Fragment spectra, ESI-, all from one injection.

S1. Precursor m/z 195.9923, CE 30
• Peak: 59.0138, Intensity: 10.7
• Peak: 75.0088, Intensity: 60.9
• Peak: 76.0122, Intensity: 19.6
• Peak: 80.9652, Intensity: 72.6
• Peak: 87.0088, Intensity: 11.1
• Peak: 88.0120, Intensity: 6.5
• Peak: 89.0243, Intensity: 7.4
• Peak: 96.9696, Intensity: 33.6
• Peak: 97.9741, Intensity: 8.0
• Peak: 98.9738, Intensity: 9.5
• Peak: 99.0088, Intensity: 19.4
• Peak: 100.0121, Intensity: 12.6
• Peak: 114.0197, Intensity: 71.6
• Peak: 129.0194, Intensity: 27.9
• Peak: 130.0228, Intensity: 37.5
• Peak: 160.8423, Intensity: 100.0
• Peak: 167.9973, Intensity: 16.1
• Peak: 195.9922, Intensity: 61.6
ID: Low-mass fragments fit 114.0197 C4H4NO3-, 99.0088 C4H3O3-, 89.0243 C3H5O3-, 87.0088 C3H3O3-, 75.0088 C2H3O3-, 59.0138 C2H3O2-. The spectrum may be mixed. RT = 0.7 min

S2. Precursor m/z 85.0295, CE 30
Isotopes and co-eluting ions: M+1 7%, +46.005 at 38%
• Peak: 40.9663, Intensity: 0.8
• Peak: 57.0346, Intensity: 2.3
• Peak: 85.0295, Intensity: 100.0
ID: C4H5O2-; most likely C4H6O2 as [M-H]-. No structure assigned. This scan alone may not settle the call. Estimated probability 0.87. RT = 1.2 min.
Possible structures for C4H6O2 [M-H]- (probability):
Methacrylic acid, C=C(C)C(=O)O 35%
Cyclopropane carboxylic acid, O=C(O)C1CC1 6%
5-oxabicyclo[2.1.0]pentan-1-ol, OC12CCC1O2 6%
other 53%
Peak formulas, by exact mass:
57.0346 C3H5O- loss of CO
85.0295 C4H5O2- precursor

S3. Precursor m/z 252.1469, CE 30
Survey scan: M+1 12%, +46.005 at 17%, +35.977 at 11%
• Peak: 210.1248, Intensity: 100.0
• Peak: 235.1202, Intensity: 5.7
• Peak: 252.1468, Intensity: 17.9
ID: Tentatively Verpacamide A, NC(N)=NCCCC1NC(=O)C2CCCN2C1=O or a related isomer (C11H19N5O2, [M-H]-). Class: Carboxylic acids and derivatives. Estimated probability 0.61. RT = 1.4 min.
Possible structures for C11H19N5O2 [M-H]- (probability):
Verpacamide A, NC(N)=NCCCC1NC(=O)C2CCCN2C1=O 61%
other 39%
Peak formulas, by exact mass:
210.1248 C10H16N3O2- loss of CH2N2
235.1202 C11H15N4O2- loss of NH3
252.1468 C11H18N5O2- precursor

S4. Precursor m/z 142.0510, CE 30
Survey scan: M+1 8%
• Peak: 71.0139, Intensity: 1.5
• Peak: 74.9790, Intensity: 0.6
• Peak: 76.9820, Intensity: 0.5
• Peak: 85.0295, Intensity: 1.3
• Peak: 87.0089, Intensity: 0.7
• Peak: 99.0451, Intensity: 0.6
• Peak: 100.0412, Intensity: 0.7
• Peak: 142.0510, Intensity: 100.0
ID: C6H8NO3-; most likely C6H9NO3 as [M-H]-. No structure assigned. Estimated probability 0.86. RT = 1.4 min.
Peak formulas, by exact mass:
71.0139 C3H3O2- loss of C3H5NO
85.0295 C4H5O2- loss of C2H3NO
87.0089 C3H3O3- loss of C3H5N
99.0451 C5H7O2- loss of HNCO
100.0412 C4H6NO2- loss of C2H2O
142.0510 C6H8NO3- precursor

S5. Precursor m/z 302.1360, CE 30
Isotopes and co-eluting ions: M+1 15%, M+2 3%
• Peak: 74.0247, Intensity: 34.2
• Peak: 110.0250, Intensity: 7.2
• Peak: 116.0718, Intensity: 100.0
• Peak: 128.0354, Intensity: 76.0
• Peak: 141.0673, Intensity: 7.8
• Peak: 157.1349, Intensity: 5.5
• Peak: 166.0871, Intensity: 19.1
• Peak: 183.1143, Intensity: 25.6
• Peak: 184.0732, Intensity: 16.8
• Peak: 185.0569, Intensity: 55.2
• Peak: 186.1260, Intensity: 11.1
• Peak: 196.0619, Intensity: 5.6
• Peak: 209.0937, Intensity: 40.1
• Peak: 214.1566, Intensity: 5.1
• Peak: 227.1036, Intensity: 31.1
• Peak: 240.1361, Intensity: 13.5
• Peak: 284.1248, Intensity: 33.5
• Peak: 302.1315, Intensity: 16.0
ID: Tentatively Gly-Glu-Val, CC(C)C(NC(=O)C(CCC(=O)O)NC(=O)CN)C(=O)O or a related isomer (C12H21N3O6, [M-H]-). Estimated probability 0.65. RT = 1.4 min.
Possible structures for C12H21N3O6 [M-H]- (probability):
Gly-Glu-Val, CC(C)C(NC(=O)C(CCC(=O)O)NC(=O)CN)C(=O)O 65%
other 35%
Peak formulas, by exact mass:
74.0247 C2H4NO2-
110.0250 C5H4NO2-
116.0718 C5H10NO2-
128.0354 C5H6NO3-
141.0673 C6H9N2O2-
157.1349 C8H17N2O-
166.0871 C9H12NO2-
183.1143 C9H15N2O2-
184.0732 C7H10N3O3-
185.0569 C7H9N2O4-
196.0619 C9H10NO4-
209.0937 C10H13N2O3- loss of C2H7NO3
214.1566 C10H20N3O2- loss of C2O4
227.1036 C10H15N2O4- loss of C2H5NO2
240.1361 C11H18N3O3- loss of CH2O3
284.1248 C12H18N3O5- loss of H2O

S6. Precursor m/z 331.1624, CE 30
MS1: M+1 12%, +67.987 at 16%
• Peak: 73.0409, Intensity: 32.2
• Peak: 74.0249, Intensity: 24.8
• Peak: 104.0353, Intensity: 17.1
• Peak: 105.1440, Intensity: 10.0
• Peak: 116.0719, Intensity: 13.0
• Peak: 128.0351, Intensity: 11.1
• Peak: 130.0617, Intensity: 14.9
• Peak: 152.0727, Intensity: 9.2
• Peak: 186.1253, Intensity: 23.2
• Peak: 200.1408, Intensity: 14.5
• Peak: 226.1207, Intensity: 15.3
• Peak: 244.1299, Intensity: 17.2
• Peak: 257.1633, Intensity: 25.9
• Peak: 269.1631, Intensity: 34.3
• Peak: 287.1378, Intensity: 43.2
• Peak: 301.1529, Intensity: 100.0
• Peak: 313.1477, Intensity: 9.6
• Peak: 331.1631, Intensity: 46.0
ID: C13H23N4O6-; most likely C13H24N4O6 as [M-H]-. No structure assigned. RT = 1.8 min

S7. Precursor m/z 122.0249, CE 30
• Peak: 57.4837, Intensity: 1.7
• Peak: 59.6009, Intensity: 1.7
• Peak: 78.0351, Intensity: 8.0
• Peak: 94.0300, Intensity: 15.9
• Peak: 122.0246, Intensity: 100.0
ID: C6H4NO2-; most likely C6H5NO2 as [M-H]-. No structure assigned. Estimated probability 0.99. RT = 1.9 min.
Possible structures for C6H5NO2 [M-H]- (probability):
Isonicotinic acid, O=C(O)c1ccncc1 30%
nicotinic acid, O=C(O)c1cccnc1 18%
Picolinic acid, O=C(O)c1ccccn1 14%
1,4-dihydrofuro[3,4-b]pyrrol-6-one, O=C1OCc2cc[nH]c21 7%
3,4-dihydrofuro[3,2-b]pyrrol-2-one, O=C1Cc2[nH]ccc2O1 6%
other 25%
Peak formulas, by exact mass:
78.0351 C5H4N- loss of CO2
94.0300 C5H4NO- loss of CO
122.0246 C6H4NO2- precursor

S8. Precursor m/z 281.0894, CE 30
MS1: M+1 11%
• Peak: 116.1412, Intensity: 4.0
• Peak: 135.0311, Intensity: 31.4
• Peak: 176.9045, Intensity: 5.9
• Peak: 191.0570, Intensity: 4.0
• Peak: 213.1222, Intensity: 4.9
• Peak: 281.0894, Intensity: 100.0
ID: Tentatively 2'-O-Methylinosine, COC1C(O)C(CO)OC1n1cnc2c(O)ncnc21 or a related isomer (C11H14N4O5, [M-H]-). Estimated probability 0.55. RT = 2.0 min.
Possible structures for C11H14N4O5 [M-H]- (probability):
2'-O-Methylinosine, COC1C(O)C(CO)OC1n1cnc2c(O)ncnc21 45%
COC1C(O)C(CO)OC1n1cnc2nc[nH]c(=O)c21 3%
other 52%
Peak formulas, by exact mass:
135.0311 C5H3N4O-
191.0570 C8H7N4O2- loss of C3H6O3
281.0894 C11H13N4O5- precursor

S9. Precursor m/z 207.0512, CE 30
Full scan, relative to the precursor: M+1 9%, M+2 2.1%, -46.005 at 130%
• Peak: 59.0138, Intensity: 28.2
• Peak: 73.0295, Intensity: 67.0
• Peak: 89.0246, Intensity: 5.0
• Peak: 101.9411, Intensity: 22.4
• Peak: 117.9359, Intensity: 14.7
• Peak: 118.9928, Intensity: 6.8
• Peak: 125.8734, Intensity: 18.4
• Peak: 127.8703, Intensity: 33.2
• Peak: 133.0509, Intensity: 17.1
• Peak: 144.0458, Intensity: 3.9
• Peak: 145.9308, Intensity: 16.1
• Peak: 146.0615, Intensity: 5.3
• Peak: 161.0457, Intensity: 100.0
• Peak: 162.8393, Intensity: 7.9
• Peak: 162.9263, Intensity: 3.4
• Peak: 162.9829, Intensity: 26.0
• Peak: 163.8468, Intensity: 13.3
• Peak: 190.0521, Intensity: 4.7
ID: The ion is C7H11O7-. This scan alone may not settle the call. Estimated probability 0.96. RT = 2.0 min.
Peak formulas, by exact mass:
59.0138 C2H3O2-
73.0295 C3H5O2-
89.0246 C3H5O3-
133.0509 C5H9O4- loss of C2H2O3
161.0457 C6H9O5- loss of CH2O2

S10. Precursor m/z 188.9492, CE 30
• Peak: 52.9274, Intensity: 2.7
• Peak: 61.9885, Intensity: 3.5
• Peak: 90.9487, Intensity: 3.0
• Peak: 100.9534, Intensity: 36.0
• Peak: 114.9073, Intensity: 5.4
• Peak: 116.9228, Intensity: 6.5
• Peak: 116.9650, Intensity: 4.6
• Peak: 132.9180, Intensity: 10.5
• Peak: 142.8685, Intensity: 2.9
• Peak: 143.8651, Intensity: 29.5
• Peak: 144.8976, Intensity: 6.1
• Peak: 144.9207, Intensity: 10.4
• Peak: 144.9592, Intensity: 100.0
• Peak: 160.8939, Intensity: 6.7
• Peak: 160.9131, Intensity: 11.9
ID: Reads as inorganic or metal-containing ion. Estimated probability 0.80. The spectrum may be mixed. RT = 2.3 min

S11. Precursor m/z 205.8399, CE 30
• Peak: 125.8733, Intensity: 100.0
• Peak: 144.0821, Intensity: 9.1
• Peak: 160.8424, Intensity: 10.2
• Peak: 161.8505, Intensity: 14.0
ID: Reads as inorganic or metal-containing ion. Estimated probability 0.80. RT = 2.3 min

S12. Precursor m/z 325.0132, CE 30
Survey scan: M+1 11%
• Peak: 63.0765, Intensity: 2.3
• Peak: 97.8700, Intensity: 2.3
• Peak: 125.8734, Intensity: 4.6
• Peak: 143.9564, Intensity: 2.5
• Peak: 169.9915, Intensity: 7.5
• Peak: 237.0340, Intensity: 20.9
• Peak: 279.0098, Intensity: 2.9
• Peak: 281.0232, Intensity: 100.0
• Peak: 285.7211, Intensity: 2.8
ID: Neutral losses: CO2 to 281.0232. Candidate ion formulas, none certain: C12H9N2O7S- (score 0.44, explains 63%). RT = 2.6 min

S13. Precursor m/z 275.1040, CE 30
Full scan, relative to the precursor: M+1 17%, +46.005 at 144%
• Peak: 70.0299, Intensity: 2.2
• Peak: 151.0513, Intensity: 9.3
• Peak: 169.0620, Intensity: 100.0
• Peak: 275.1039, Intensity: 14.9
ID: Tentatively cyclo(3-Hydroxy-Pro-Tyr), O=C1NC(Cc2ccc(O)cc2)C(=O)N2CC(O)CC12 or a related isomer (C14H16N2O4, [M-H]-). Class: Carboxylic acids and derivatives. Estimated probability 0.52. RT = 3.1 min.
Possible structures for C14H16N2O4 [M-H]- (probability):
cyclo(3-Hydroxy-Pro-Tyr), O=C1NC(Cc2ccc(O)cc2)C(=O)N2CC(O)CC12 52%
other 48%
Peak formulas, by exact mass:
151.0513 C7H7N2O2-
169.0620 C7H9N2O3-
275.1039 C14H15N2O4- precursor

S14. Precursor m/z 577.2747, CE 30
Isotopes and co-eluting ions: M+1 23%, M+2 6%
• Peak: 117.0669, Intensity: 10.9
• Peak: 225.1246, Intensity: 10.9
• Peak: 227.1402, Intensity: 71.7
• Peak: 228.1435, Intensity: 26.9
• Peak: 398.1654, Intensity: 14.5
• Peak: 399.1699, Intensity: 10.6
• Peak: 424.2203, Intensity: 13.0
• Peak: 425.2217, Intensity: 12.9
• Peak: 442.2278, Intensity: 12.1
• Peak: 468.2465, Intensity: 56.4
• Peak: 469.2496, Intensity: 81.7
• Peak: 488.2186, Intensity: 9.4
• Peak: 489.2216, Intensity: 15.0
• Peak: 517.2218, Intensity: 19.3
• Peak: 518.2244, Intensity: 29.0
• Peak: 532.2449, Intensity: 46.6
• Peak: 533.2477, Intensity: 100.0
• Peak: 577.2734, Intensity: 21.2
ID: C24H42N5O9S-; most likely C24H43N5O9S as [M-H]-. No structure assigned. What was isolated is the M+1 isotope of that ion. Estimated probability 0.81. RT = 3.3 min

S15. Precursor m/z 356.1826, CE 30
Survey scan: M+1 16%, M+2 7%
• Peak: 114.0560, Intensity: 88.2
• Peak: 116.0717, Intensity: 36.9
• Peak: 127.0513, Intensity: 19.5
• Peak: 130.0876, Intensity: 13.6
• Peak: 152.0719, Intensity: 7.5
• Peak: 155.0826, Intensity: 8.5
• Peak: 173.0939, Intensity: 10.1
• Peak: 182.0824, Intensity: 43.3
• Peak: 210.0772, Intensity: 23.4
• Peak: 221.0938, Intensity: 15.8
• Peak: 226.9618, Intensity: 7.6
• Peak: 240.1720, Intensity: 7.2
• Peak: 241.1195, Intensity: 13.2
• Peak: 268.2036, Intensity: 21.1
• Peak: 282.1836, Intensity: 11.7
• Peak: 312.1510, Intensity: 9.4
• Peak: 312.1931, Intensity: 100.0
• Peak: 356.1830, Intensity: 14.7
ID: Best ion formula, uncertain: C16H26N3O6-. Estimated probability 0.58. RT = 3.6 min.
Possible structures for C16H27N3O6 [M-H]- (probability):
Glu-Leu-Pro, CC(C)CC(NC(=O)C(N)CCC(=O)O)C(=O)N1CCCC1C(=O)O 14%
Glu-Ile-Pro, CCC(C)C(NC(=O)C(N)CCC(=O)O)C(=O)N1CCCC1C(=O)O 10%
other 76%
Peak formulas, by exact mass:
114.0560 C5H8NO2-
116.0717 C5H10NO2-
127.0513 C5H7N2O2-
130.0876 C6H12NO2-
152.0719 C8H10NO2-
155.0826 C7H11N2O2-
173.0939 C7H13N2O3-
182.0824 C9H12NO3-
210.0772 C10H12NO4-
221.0938 C11H13N2O3-
240.1720 C12H22N3O2-
241.1195 C11H17N2O4-
268.2036 C14H26N3O2- loss of C2O4
312.1931 C15H26N3O4- loss of CO2
356.1830 C16H26N3O6- precursor

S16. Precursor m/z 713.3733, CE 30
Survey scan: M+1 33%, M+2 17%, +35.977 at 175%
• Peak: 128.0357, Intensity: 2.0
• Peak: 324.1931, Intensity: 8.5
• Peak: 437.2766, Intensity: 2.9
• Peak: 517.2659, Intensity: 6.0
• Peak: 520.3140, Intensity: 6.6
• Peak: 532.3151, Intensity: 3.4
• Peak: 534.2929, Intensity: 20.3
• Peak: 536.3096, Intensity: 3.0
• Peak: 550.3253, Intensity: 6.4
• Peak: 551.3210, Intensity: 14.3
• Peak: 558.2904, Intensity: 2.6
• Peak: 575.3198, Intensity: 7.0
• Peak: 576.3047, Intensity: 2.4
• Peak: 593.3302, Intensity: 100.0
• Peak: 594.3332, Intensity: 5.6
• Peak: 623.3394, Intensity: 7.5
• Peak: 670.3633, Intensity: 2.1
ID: Neutral losses: C6H10O5 to 551.3210. RT = 3.7 min

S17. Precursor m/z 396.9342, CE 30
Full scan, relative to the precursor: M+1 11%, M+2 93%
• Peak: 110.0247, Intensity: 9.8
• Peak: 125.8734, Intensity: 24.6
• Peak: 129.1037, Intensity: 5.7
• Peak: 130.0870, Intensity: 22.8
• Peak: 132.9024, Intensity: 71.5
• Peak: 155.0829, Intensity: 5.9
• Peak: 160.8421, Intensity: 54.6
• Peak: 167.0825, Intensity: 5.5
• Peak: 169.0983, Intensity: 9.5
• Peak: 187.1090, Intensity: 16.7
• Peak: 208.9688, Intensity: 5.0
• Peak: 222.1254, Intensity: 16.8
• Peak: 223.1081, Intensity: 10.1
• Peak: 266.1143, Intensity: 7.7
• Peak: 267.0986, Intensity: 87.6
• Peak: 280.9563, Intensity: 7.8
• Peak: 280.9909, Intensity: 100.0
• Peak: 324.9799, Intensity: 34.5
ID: Low-mass fragments fit 169.0983 C8H13N2O2-, 167.0825 C8H11N2O2-, 155.0829 C7H11N2O2-, 130.0870 C6H12NO2-, 129.1037 C6H13N2O-, 110.0247 C5H4NO2-. RT = 3.9 min

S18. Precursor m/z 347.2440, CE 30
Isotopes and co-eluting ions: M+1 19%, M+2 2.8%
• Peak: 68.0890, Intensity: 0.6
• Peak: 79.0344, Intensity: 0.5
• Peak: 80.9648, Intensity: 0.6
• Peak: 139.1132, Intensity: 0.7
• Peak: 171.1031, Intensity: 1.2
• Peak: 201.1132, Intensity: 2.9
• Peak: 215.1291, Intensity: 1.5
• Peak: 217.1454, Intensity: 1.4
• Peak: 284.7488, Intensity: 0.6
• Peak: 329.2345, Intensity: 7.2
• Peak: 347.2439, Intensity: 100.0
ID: C18H35O6-; most likely C18H36O6 as [M-H]-. No structure assigned. RT = 4.3 min

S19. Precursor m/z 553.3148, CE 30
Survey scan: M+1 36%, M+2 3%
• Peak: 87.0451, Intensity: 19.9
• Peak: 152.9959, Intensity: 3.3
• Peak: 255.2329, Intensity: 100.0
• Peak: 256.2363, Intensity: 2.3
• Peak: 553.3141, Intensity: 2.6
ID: Best ion formula, uncertain: C26H50O10P-. RT = 6.0 min.
Peak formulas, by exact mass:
87.0451 C4H7O2-
255.2329 C16H31O2-
553.3141 C26H50O10P- precursor

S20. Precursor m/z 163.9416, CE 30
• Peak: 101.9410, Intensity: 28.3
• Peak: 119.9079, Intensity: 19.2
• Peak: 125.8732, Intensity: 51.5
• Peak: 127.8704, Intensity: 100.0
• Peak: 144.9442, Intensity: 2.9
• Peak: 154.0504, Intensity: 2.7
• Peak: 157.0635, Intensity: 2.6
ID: Reads as inorganic or metal-containing ion. Estimated probability 0.80. The spectrum may be mixed. RT = 8.0 min

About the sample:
Species: Lacticaseibacillus casei
Mass spectrometer: Thermo Orbitrap Exploris 120
Run details: medium: MRS; genotype: wild type; time: 2 hours; method: negative ion mode, reversed phase; treatment: hydrogen peroxide oxidative stress; material: bacterial cells; dose: 1.5 mM
Study: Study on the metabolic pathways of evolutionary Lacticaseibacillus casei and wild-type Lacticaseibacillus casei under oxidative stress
